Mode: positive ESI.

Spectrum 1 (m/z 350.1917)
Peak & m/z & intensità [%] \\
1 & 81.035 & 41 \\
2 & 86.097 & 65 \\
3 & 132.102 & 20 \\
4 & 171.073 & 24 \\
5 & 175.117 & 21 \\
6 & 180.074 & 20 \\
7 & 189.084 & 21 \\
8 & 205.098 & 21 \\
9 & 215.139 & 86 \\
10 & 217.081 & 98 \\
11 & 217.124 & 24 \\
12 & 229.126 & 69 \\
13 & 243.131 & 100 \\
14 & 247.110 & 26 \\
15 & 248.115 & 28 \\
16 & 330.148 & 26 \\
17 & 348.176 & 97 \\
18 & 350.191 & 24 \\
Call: Tentative composition C14H28N3O7+. This ion alone may not settle the call. tR 1.9 min.

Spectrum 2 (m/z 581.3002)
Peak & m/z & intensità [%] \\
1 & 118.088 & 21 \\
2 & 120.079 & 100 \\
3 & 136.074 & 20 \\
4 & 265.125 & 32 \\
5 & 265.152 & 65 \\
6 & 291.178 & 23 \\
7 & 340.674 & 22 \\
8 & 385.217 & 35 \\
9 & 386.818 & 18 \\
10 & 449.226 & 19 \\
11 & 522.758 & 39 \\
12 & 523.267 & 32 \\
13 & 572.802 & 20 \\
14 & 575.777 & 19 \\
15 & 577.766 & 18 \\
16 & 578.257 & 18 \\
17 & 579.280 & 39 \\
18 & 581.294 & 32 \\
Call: Tentative composition C28H42N6NaO6+. This ion alone may not settle the call. (p = 0.82). tR 3.2 min.
Peak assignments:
120.079 C6H11NNa+

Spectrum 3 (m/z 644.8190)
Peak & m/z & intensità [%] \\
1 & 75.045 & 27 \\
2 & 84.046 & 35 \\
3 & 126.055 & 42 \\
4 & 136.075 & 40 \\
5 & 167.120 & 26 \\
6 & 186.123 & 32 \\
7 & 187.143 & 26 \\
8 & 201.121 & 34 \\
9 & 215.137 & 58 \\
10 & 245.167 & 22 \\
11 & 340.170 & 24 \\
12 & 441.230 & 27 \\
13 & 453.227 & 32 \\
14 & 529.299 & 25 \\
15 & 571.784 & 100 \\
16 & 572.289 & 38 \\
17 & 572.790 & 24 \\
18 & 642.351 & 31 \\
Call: Fragments with one fitting formula: 75.045 C3H7O2+. tR 2.9 min.

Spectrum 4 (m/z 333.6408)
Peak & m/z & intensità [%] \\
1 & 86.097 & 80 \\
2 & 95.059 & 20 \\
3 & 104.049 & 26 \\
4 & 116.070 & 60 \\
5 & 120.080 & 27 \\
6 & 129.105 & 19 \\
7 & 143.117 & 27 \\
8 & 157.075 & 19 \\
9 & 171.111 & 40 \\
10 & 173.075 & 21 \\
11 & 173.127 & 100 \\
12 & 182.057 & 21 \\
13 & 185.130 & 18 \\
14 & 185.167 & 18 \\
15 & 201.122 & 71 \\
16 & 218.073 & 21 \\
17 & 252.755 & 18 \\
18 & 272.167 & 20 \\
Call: Fragments with one fitting formula: 116.070 C5H10NO2+, 104.049 C7H6N+, 86.097 C5H12N+. Commonly read as 86.097 (leucine or isoleucine immonium), though other structures fit. tR 2.6 min.

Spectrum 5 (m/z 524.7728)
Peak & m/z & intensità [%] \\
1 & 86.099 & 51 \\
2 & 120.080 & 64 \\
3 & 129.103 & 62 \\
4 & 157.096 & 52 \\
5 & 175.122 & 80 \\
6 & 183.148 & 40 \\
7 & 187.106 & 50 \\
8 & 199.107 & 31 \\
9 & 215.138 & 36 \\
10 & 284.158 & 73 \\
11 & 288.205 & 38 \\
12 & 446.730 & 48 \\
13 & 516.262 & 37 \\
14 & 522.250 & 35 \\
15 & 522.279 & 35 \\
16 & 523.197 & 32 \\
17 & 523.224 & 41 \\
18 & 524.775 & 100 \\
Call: Mass differences fit C6H6 to 446.730. Fragments with one fitting formula: 129.103 C6H13N2O+. tR 3.1 min.

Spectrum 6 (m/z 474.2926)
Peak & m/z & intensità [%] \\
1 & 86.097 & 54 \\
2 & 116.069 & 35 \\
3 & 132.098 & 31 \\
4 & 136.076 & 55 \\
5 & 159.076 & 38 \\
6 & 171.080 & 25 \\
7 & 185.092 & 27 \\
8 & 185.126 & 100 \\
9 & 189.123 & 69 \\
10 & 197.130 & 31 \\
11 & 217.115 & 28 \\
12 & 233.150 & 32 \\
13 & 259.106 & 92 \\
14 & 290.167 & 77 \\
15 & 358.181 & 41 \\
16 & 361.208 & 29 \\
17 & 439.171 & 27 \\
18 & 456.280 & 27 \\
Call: Mass differences fit H2O to 456.280. Fragments with one fitting formula: 116.069 C5H10NO2+, 86.097 C5H12N+. Commonly read as 86.097 (leucine or isoleucine immonium), though other structures fit. tR 2.6 min.

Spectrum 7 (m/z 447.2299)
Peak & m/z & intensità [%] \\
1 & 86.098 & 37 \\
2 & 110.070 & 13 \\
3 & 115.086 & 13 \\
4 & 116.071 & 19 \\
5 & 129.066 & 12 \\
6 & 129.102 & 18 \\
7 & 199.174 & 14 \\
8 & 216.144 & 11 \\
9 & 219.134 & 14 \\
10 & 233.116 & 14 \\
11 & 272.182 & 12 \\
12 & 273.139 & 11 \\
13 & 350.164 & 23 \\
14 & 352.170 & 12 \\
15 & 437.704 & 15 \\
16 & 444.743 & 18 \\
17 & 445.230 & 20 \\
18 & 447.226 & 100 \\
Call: Fragments with one fitting formula: 116.071 C5H10NO2+, 115.086 C5H11N2O+, 86.098 C5H12N+. Commonly read as 86.098 (leucine or isoleucine immonium), though other structures fit. tR 2.5 min.

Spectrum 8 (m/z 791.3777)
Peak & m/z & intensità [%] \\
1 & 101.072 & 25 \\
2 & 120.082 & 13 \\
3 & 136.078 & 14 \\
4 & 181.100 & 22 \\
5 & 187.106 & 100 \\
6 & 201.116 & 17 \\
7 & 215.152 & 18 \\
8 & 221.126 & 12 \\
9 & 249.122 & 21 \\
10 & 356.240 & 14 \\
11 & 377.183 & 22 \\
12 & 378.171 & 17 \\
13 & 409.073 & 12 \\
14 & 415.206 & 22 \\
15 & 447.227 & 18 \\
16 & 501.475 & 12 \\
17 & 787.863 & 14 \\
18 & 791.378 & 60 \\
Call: Fragments with one fitting formula: 101.072 C4H9N2O+. tR 2.9 min.

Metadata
Organism: Mus musculus
Acquired on: maXis
Study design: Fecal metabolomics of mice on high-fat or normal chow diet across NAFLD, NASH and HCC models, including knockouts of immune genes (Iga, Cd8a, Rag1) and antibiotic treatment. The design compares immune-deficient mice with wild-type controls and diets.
Strain: C57Bl/6
Time: 6 months
Material: feces
Antibiotics: none
Method: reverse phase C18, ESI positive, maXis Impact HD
Health: T1d, NASH driven HCC
Extract: ethanol-water (9:1)
Treatment: high-fat diet
Genotype: Pigr knockout
Title: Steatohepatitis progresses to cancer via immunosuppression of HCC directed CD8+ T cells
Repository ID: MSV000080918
